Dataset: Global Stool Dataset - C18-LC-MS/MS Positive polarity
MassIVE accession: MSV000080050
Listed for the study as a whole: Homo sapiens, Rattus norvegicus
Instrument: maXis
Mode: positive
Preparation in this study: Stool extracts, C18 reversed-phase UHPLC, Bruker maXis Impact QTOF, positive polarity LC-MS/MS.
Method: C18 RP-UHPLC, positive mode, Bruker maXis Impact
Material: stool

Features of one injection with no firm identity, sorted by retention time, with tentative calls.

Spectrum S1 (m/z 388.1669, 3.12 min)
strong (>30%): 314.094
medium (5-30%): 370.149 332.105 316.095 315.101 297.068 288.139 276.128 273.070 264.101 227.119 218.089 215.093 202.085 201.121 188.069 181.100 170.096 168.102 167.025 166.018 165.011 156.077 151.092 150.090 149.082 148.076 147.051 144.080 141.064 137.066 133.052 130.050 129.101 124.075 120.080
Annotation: By mass alone: 170.096 C12H12N+, 168.102 C9H14NO2+, 130.050 C5H8NO3+, 124.075 C7H10NO+, 120.080 C8H10N+. No confident formula. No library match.

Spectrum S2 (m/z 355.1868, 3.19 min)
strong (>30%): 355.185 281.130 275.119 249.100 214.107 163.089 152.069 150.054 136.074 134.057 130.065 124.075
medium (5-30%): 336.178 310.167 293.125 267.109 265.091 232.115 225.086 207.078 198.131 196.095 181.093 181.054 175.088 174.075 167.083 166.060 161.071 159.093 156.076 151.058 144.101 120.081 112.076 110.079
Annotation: By mass alone: 156.076 C6H10N3O2+, 144.101 C7H14NO2+, 130.065 C9H8N+, 120.081 C8H10N+, 112.076 C6H10NO+. Often a marker: 130.065 (indole methylene), 120.081 (phenylalanine immonium); isomers are possible. No confident formula. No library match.

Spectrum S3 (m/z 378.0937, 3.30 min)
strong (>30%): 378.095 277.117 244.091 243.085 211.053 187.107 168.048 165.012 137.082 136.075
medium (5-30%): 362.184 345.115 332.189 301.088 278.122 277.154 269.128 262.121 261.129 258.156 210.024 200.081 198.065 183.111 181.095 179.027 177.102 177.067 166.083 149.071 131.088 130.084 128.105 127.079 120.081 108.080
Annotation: By mass alone: 136.075 C8H10NO+, 108.080 C7H10N+. Often a marker: 136.075 (tyrosine immonium); isomers are possible. No confident formula. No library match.

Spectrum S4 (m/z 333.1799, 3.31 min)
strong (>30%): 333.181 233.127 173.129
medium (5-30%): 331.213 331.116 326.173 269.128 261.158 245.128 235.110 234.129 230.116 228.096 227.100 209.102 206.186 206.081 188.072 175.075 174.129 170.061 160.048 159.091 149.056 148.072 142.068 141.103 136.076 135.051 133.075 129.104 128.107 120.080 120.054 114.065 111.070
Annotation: By mass alone: 159.091 C10H11N2+, 136.076 C8H10NO+, 133.075 C8H9N2+, 128.107 C7H14NO+, 120.080 C8H10N+. Often a marker: 136.076 (tyrosine immonium), 120.080 (phenylalanine immonium); isomers are possible. Ranked ion formulas (unconfirmed): C18H25N2O4+, score 0.15. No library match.

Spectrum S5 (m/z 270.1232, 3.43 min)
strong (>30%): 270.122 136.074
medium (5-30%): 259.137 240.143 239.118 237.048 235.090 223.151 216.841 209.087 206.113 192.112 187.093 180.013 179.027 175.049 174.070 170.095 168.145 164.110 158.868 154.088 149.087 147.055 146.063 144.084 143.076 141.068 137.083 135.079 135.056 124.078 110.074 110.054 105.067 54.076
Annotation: Best ion formula, uncertain: C15H16N3O2+.

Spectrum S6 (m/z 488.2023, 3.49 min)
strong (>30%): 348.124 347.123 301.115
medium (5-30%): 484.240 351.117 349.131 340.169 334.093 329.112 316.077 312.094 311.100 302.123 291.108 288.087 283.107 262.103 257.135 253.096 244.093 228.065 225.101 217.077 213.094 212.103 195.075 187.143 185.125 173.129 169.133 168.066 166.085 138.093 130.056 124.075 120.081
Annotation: By mass alone: 169.133 C9H17N2O+, 168.066 C8H10NO3+, 120.081 C8H10N+. Often a marker: 120.081 (phenylalanine immonium); isomers are possible. No confident formula. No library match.

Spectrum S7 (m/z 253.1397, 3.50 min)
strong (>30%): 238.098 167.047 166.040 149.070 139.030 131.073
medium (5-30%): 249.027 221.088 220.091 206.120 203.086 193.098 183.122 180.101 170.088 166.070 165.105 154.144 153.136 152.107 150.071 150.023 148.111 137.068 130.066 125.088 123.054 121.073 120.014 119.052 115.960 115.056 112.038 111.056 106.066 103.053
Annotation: No confident formula. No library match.

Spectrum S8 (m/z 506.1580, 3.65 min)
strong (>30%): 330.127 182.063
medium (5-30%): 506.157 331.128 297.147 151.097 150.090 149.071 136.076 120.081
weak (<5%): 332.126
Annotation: Ion C23H28N3O8S+, likely [M+H]+ of C23H27N3O8S; structure open. Class: Benzimidazoles.
Annotated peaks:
  506.157 C23H28N3O8S+ precursor
  332.126 C13H22N3O5S+
  330.127 C17H20N3O2S+
  182.063 C9H12NOS+
  150.090 C9H12NO+
  149.071 C8H9N2O+
  136.076 C8H10NO+
  120.081 C8H10N+

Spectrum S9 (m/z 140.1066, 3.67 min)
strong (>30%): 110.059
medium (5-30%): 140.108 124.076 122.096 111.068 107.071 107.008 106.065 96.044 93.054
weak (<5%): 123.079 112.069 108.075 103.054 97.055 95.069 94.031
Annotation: Best ion formula, uncertain: C8H14NO+. The call may need more than this one scan.
Annotated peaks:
  140.108 C8H14NO+ precursor
  124.076 C7H10NO+
  122.096 C8H12N+
  110.059 C6H8NO+
  106.065 C7H8N+
  96.044 C5H6NO+

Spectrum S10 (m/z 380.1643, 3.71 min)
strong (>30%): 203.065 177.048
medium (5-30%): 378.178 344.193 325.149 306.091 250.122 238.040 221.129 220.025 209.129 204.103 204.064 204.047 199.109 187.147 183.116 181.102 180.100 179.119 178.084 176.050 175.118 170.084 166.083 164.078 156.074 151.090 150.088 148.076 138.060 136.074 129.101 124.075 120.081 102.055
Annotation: By mass alone: 120.081 C8H10N+, 102.055 C4H8NO2+. Often a marker: 120.081 (phenylalanine immonium); isomers are possible. No confident formula. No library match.

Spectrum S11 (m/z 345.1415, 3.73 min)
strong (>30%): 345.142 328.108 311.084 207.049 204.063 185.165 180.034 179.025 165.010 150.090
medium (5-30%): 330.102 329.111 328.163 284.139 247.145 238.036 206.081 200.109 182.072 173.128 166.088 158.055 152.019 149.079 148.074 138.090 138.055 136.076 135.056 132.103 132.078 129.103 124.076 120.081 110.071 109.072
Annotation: Composition C16H22N2NaO5+; not identified further. Another ion of the same compound would help confirm this.

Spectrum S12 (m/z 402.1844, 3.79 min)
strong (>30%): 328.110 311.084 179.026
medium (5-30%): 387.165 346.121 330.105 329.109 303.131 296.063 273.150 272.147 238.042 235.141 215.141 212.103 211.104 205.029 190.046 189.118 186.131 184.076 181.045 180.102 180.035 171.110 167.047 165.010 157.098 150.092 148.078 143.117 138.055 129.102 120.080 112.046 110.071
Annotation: Precursor loses C4H8 to 346.121. By mass alone: 143.117 C7H15N2O+, 138.055 C7H8NO2+, 129.102 C6H13N2O+, 120.080 C8H10N+, 110.071 C5H8N3+. No confident formula. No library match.

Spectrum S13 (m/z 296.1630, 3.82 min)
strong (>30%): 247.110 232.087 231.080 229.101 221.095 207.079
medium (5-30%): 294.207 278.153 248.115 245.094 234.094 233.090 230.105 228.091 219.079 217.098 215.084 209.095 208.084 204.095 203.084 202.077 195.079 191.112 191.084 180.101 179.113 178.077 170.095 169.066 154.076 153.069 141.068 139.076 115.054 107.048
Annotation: Ion C19H22NO2+, likely [M+H]+ of C19H21NO2; structure open.
Annotated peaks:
  278.153 C19H20NO+
  247.110 C18H15O+
  232.087 C17H12O+•
  229.101 C18H13+
  221.095 C16H13O+
  215.084 C17H11+
  209.095 C15H13O+
  202.077 C16H10+•
  191.084 C15H11+
  178.077 C14H10+•
  153.069 C12H9+
  115.054 C9H7+

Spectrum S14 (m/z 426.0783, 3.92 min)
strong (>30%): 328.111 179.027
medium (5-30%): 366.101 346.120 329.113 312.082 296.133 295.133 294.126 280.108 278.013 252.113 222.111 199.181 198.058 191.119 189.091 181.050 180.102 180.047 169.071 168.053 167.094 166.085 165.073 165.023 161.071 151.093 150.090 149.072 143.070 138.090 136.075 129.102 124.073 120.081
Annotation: Ion C17H20N3O6S2+, likely [M+H]+ of C17H19N3O6S2; structure open. Class: Benzimidazoles.
Annotated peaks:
  366.101 C17H20NO6S+
  346.120 C17H20N3O3S+
  328.111 C17H18N3O2S+
  312.082 C13H18N3O2S2+
  294.126 C14H20N3O2S+
  280.108 C16H14N3O2+
  252.113 C15H14N3O+
  222.111 C12H16NO3+
  198.058 C9H12NO2S+
  189.091 C12H13O2+
  180.047 C9H10NOS+
  179.027 C8H7N2OS+
  165.073 C10H13S+
  165.023 C8H7NOS+•
  161.071 C9H9N2O+
  150.090 C9H12NO+
  143.070 C7H11O3+
  138.090 C8H12NO+
  136.075 C8H10NO+
  129.102 C6H13N2O+
  120.081 C8H10N+

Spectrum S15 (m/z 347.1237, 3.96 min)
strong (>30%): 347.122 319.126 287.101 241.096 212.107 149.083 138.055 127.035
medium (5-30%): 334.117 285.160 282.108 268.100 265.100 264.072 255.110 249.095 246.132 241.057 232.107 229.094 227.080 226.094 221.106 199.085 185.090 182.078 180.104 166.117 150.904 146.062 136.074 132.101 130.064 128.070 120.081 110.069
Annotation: Precursor loses C2H4O2 to 287.101. By mass alone: 128.070 C6H10NO2+, 120.081 C8H10N+. Often a marker: 120.081 (phenylalanine immonium); isomers are possible. No confident formula. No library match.

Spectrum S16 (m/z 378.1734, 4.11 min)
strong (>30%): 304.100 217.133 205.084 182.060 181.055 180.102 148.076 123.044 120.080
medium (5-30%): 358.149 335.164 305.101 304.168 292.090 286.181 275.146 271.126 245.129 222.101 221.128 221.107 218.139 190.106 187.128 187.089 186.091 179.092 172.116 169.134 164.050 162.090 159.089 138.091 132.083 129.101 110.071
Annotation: By mass alone: 138.091 C8H12NO+, 123.044 C7H7O2+, 120.080 C8H10N+, 110.071 C5H8N3+. Often a marker: 120.080 (phenylalanine immonium), 110.071 (histidine immonium); isomers are possible. No confident formula. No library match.
